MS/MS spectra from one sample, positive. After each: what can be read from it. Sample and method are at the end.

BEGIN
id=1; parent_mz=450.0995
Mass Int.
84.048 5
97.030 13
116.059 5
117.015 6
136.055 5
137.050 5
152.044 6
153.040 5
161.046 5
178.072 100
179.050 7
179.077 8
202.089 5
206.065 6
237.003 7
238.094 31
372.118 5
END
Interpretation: Ion C14H21N5O10P+, likely [M+H]+ of C14H20N5O10P; structure open. Estimated probability 0.80. Elutes at 2.6 min.
Structure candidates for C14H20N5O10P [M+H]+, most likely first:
- COC(=O)C(C)Nc1nc2c(ncn2C2OC(COP(=O)(O)O)C(O)C2O)c(=O)[nH]1 (in silico) (17%)
- something else (83%)
Annotated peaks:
- 152.044 C6H6N3O2+

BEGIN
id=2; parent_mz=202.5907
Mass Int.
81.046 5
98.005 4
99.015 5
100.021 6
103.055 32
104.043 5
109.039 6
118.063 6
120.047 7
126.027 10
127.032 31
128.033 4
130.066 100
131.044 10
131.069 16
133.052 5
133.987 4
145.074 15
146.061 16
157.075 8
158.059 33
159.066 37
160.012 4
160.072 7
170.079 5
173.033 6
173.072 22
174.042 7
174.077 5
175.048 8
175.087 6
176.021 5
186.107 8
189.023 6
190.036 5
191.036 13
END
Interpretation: Unassigned. Elutes at 3.2 min.

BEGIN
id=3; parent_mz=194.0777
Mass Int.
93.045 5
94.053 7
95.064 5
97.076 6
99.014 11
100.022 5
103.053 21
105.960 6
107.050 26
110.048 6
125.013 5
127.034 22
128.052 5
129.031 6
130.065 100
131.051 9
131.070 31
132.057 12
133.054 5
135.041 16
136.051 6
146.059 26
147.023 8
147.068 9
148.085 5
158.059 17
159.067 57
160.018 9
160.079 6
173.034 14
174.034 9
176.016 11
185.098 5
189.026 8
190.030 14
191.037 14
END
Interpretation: Unassigned. Elutes at 3.2 min.

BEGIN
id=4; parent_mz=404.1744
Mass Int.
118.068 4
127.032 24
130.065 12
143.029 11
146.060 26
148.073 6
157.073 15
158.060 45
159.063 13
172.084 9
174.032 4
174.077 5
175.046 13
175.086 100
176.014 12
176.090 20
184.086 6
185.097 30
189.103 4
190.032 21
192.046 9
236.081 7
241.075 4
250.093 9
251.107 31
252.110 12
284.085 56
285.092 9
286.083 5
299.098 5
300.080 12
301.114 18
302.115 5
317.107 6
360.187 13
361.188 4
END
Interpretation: Losses from the precursor: CO2 to 360.187. Elutes at 3.2 min.

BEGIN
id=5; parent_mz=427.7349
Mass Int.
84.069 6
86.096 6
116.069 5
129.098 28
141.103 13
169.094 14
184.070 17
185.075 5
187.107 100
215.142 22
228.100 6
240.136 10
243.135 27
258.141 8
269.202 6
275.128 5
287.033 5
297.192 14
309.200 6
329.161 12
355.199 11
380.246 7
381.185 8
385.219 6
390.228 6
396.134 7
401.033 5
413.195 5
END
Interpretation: By mass alone: 141.103 C7H13N2O+, 86.096 C5H12N+. Elutes at 3.2 min.

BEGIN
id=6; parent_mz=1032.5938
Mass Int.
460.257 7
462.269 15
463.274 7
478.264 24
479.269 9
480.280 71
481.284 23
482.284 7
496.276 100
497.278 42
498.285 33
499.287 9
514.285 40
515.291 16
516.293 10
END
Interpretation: Composition C52H91N2O14S2+; not identified further. The selected precursor is its M+1 isotope peak. Estimated probability 0.95. Elutes at 4.3 min.

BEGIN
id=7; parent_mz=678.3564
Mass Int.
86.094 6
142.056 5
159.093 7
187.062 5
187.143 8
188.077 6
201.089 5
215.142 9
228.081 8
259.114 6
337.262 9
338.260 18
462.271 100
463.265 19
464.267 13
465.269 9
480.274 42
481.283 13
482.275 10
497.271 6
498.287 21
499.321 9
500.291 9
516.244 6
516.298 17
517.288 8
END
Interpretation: Ion formula probably C32H56NO12S+. This scan alone may not settle the call. Estimated probability 0.70. Elutes at 4.3 min.
Structure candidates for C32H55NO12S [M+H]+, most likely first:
- CC(CCC(=O)NCCS(=O)(=O)O)C1CCC2C3C(O)CC4CC(OC5OC(CO)C(O)C(O)C5O)CCC4(C)C3CC(O)C12C (34%)
- something else (66%)
Annotated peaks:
- 516.298 C26H46NO7S+
- 500.291 C22H46NO9S+
- 499.321 C31H47O3S+
- 498.287 C26H44NO6S+
- 463.265 C26H39O7+
- 462.271 C22H40NO9+
- 228.081 C17H10N+
- 215.142 C15H19O+
- 201.089 C13H13O2+

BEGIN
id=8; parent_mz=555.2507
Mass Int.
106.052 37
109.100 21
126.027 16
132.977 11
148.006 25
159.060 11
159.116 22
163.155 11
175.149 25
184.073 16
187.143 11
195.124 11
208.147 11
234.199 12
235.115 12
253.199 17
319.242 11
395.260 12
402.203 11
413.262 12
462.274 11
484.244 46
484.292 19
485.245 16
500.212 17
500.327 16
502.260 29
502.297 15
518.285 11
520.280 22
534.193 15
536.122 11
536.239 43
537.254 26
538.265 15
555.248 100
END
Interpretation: By mass alone: 163.155 C6H19N4O+. Elutes at 4.7 min.

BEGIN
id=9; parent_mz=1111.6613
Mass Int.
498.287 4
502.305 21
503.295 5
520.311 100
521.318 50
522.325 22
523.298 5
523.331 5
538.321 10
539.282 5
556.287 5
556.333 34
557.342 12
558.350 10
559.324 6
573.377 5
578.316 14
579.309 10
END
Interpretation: Ion formula probably C58H99N2O14S2+. This ion alone may not settle the call. Some main peaks are unassigned, so the spectrum may be mixed. Elutes at 4.9 min.

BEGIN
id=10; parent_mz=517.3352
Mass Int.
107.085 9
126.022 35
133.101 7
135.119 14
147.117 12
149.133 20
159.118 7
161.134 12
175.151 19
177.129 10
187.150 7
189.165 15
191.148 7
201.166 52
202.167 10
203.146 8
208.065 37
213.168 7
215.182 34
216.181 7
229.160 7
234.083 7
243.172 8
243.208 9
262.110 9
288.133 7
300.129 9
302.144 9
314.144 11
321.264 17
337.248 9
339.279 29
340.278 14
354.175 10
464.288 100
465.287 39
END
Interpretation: By mass alone: 149.133 C11H17+, 147.117 C11H15+, 107.085 C8H11+. Elutes at 5.1 min.

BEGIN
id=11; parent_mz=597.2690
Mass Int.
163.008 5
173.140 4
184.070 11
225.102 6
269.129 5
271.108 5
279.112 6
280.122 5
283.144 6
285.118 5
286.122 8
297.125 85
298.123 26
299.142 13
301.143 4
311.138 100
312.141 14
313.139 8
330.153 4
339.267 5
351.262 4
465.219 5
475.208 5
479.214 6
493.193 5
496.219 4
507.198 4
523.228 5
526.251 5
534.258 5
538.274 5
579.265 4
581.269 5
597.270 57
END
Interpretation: Ion C34H37N4O6+, likely [M+H]+ of C34H36N4O6; structure open. Estimated probability 0.85. Elutes at 5.9 min.
Structure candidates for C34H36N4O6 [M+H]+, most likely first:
- C=CC1=C(C)C(C=c2[nH]c(=Cc3[nH]c(C=C4NC(=O)C(C)=C4C=C)c(C)c3CCC(=O)O)c(CCC(=O)OC)c2C)=NC1=O (in silico) (5%)
- C=CC1=C(C)C(C=c2[nH]c(=Cc3[nH]c(C=C4NC(=O)C(C)=C4C=C)c(C)c3CCC(=O)OC)c(CCC(=O)O)c2C)=NC1=O (in silico) (5%)
- something else (90%)
Annotated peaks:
- 597.270 C34H37N4O6+ (precursor)
- 579.265 C34H35N4O5+ loss of H2O
- 538.274 C33H36N3O4+ loss of CHNO2
- 507.198 C30H27N4O4+ loss of C4H10O2
- 496.219 C30H30N3O4+
- 479.214 C27H31N2O6+
- 465.219 C30H29N2O3+
- 313.139 C14H21N2O6+
- 298.123 C21H16NO+
- 286.122 C20H16NO+
- 285.118 C11H17N4O5+
- 283.144 C17H19N2O2+
- 279.112 C17H15N2O2+
- 271.108 C15H15N2O3+
- 269.129 C16H17N2O2+
- 225.102 C14H13N2O+
- 173.140 C7H17N4O+

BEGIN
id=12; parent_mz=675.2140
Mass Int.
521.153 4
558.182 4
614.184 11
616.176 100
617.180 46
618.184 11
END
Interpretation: Tentative formulas, best first: C35H35N2O12+ 0.24; C30H35N4O14+ 0.13. Elutes at 6.0 min.

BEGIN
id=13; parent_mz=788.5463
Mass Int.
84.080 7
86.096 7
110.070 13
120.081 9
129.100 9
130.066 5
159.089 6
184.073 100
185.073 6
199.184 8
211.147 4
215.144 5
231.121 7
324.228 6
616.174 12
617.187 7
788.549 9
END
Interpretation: Tentatively the lipid PS 36:2 (C42H78NO10P, [M+H]+). This scan alone may not settle the call. Estimated probability 0.52. Elutes at 6.1 min.
Annotated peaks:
- 788.549 C42H79NO10P+ (precursor)
- 324.228 C15H35NO4P+
- 231.121 C11H19O5+
- 215.144 C15H19O+
- 130.066 C9H8N+
- 120.081 C8H10N+
- 86.096 C5H12N+
- 84.080 C5H10N+

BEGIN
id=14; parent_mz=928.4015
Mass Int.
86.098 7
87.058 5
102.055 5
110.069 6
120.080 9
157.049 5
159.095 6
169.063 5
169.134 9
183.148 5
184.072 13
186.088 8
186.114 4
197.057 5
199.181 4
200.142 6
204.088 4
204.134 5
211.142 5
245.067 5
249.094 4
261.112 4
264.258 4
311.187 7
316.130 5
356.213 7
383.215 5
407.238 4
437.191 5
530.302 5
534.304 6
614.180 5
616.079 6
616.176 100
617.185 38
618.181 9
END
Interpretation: By mass alone: 102.055 C4H8NO2+, 86.098 C5H12N+. Elutes at 6.1 min.

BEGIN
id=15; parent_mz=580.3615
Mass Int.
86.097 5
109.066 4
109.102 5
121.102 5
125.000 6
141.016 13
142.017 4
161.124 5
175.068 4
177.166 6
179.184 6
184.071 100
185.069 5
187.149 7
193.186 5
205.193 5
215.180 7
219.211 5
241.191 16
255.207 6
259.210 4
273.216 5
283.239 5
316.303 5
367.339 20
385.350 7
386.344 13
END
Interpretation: Ion formula probably C28H55NO9P+. Estimated probability 0.52. Elutes at 6.9 min.
Annotated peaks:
- 386.344 C26H44NO+
- 385.350 C27H45O+
- 367.339 C27H43+
- 219.211 C16H27+
- 215.180 C16H23+
- 187.149 C14H19+
- 125.000 C2H6O4P+
- 121.102 C9H13+
- 109.102 C8H13+
- 109.066 C7H9O+
- 86.097 C5H12N+

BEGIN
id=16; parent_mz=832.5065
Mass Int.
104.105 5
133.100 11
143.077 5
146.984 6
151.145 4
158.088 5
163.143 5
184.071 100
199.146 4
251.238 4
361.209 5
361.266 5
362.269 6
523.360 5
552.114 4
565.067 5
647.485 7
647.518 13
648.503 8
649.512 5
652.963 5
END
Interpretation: Ion formula probably C46H75NO10P+. Estimated probability 0.51. Elutes at 7.1 min.
Annotated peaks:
- 647.518 C40H72O4P+
- 523.360 C30H51O7+
- 362.269 C22H36NO3+
- 251.238 C17H31O+
- 146.984 C4H4O4P+
- 133.100 C10H13+

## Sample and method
Organism: Mus musculus
MS platform: maXis
Preparation in this study: Frozen tissue extracted with methanol-water (7:3), sulfadimethoxine internal standard; reverse phase C18 LC, ESI positive, maXis Impact HD QTOF.
Run details: method: C18 reverse phase, ESI positive, maXis Impact HD; treatment: gavage of Taurocholic acid; material: blood; health: healthy; background: antibiotic treated (ampicillin, vancomycin, neomycin, metronidazole); extract: methanol-water (7:3)
Data set: Antibiotic Mice All Tissue
